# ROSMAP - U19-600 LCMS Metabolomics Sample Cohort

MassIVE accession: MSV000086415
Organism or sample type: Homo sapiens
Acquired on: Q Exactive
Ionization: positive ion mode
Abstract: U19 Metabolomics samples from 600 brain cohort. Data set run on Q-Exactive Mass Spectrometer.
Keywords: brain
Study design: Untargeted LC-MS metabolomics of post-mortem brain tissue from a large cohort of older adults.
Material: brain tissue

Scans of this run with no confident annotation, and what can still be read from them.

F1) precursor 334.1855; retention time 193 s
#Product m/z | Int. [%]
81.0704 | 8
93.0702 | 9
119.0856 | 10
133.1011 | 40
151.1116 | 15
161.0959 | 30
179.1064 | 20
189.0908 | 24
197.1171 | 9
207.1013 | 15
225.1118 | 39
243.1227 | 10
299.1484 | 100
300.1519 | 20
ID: A weak lead: MG 12:3;O3, C15H24O7, [M+NH4]+. Confidence 0.78.
Peaks: 299.1484 = C15H23O6+ (loss of H2O + NH3); 243.1227 = C12H19O5+ (loss of C3H9NO2); 225.1118 = C12H17O4+ (loss of C3H11NO3); 207.1013 = C12H15O3+ (loss of C3H13NO4); 197.1171 = C11H17O3+ (loss of C4H11NO4); 189.0908 = C12H13O2+ (loss of C3H15NO5); 179.1064 = C11H15O2+ (loss of C4H13NO5); 161.0959 = C11H13O+ (loss of C4H15NO6); 151.1116 = C10H15O+ (loss of C5H13NO6); 133.1011 = C10H13+; 119.0856 = C9H11+; 93.0702 = C7H9+; 81.0704 = C6H9+

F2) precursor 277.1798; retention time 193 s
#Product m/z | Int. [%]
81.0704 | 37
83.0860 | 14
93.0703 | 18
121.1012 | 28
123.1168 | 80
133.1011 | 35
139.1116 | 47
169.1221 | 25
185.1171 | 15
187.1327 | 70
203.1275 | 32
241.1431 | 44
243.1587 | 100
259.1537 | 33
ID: Best ion formula, uncertain: C17H25O3+. Another ion of the same compound would help confirm this. Confidence 0.84.
Peaks: 187.1327 = C10H19O3+ (loss of C7H6); 185.1171 = C10H17O3+ (loss of C7H8); 169.1221 = C10H17O2+ (loss of C7H8O); 139.1116 = C9H15O+ (loss of C8H10O2); 133.1011 = C10H13+ (loss of C7H12O3); 123.1168 = C9H15+ (loss of C8H10O3); 121.1012 = C9H13+ (loss of C8H12O3); 93.0703 = C7H9+ (loss of C10H16O3); 83.0860 = C6H11+ (loss of C11H14O3); 81.0704 = C6H9+ (loss of C11H16O3)

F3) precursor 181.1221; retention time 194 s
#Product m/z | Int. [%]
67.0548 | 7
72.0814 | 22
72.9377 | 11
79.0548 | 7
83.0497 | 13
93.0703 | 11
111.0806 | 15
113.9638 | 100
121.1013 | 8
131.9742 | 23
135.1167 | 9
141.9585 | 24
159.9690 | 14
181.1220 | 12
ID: Composition C11H17O2+; not identified further. Possibly formed in the source. Much of the strong signal is not assigned to this ion.

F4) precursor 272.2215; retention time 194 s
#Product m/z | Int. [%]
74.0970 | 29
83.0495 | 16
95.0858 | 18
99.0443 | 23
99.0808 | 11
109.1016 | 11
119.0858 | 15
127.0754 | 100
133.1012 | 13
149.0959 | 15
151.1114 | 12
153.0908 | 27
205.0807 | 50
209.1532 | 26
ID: Best ion formula, uncertain: C15H30NO3+. Confidence 0.73.
Peaks: 209.1532 = C13H21O2+ (loss of C2H9NO); 149.0959 = C10H13O+ (loss of C5H17NO2); 133.1012 = C10H13+ (loss of C5H17NO3); 127.0754 = C7H11O2+ (loss of C8H19NO); 119.0858 = C9H11+ (loss of C6H19NO3); 109.1016 = C8H13+ (loss of C7H17NO3); 99.0808 = C6H11O+ (loss of C9H19NO2); 99.0443 = C5H7O2+ (loss of C10H23NO); 95.0858 = C7H11+ (loss of C8H19NO3); 83.0495 = C5H7O+ (loss of C10H23NO2)

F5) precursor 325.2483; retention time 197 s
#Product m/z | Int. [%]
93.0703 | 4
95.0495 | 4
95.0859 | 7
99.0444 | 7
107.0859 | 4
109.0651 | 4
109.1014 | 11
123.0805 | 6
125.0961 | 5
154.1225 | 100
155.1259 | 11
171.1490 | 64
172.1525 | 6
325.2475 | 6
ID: Likely formula C18H32N2O3 ([M+H]+, ion C18H33N2O3+). Confidence 0.78.
Peaks: 325.2475 = C18H33N2O3+ (precursor); 171.1490 = C9H19N2O+ (loss of C9H14O2); 154.1225 = C9H16NO+ (loss of C9H17NO2); 125.0961 = C8H13O+; 123.0805 = C8H11O+; 109.1014 = C8H13+; 109.0651 = C7H9O+; 107.0859 = C8H11+; 99.0444 = C5H7O2+; 95.0859 = C7H11+; 95.0495 = C6H7O+

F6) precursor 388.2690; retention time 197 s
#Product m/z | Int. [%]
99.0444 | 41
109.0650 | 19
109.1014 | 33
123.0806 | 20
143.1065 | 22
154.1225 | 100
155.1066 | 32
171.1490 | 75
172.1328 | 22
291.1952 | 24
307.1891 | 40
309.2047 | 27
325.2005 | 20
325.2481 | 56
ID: Best ion formula, uncertain: C20H38NO6+. A better scan would help confirm this. Confidence 0.73.
Peaks: 325.2005 = C18H29O5+ (loss of C2H9NO); 291.1952 = C18H27O3+ (loss of C2H11NO3); 172.1328 = C9H18NO2+; 155.1066 = C9H15O2+; 154.1225 = C9H16NO+; 143.1065 = C8H15O2+; 123.0806 = C8H11O+; 109.1014 = C8H13+; 109.0650 = C7H9O+; 99.0444 = C5H7O2+

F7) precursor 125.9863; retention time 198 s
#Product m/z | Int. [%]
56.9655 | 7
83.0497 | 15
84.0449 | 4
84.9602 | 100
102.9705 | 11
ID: Likely calcium adduct ion: CaC3H4NO2+. Confidence 0.65.

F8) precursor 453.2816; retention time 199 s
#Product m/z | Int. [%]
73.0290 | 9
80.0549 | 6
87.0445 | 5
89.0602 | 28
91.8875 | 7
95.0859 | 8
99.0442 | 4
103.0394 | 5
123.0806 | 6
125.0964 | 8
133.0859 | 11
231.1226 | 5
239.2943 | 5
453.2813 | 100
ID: Low-mass fragments fit 133.0859 C6H13O3+, 125.0964 C8H13O+, 123.0806 C8H11O+, 103.0394 C4H7O3+, 99.0442 C5H7O2+, 95.0859 C7H11+, 89.0602 C4H9O2+, 87.0445 C4H7O2+, 73.0290 C3H5O2+. Often a marker: 133.0859 (polyethylene glycol unit), 89.0602 (polyethylene glycol unit); isomers are possible. Ranked ion formulas (unconfirmed): C23H42NaO7+, score 0.20. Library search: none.
